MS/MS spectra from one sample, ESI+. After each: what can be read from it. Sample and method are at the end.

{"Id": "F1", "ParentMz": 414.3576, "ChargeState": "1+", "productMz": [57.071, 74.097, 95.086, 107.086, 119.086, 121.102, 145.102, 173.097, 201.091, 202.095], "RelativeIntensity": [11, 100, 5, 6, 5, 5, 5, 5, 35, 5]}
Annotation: Ion formula probably C24H48NO4+. Eluted at 5.4 min.
Peaks:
  173.097 = C12H13O+
  119.086 = C9H11+
  107.086 = C8H11+
  95.086 = C7H11+
  74.097 = C4H12N+
  57.071 = C4H9+

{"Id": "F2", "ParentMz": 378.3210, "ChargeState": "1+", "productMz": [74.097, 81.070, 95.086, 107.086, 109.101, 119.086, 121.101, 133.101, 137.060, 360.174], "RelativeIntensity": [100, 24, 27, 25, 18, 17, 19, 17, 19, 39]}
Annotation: Low-mass fragments fit 119.086 C9H11+, 109.101 C8H13+, 107.086 C8H11+, 95.086 C7H11+, 81.070 C6H9+. No confident formula. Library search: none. Eluted at 5.5 min.

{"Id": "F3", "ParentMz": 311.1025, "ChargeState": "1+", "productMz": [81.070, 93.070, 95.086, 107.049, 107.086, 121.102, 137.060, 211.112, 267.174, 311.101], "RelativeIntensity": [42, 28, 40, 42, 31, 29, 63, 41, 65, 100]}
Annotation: Low-mass fragments fit 107.086 C8H11+, 107.049 C7H7O+, 95.086 C7H11+, 93.070 C7H9+, 81.070 C6H9+. No confident formula. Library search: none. Eluted at 5.5 min.

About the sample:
Source given for the study: environmental samples
Mass spectrometer: Q Exactive HF
Study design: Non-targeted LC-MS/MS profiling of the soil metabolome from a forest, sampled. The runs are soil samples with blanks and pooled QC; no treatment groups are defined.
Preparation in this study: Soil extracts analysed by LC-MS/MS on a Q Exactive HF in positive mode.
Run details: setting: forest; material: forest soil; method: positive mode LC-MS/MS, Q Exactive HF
Title: Tuebingen Forest Soil Meta-Metabolome
Tags: Soil, Meta-Metabolome
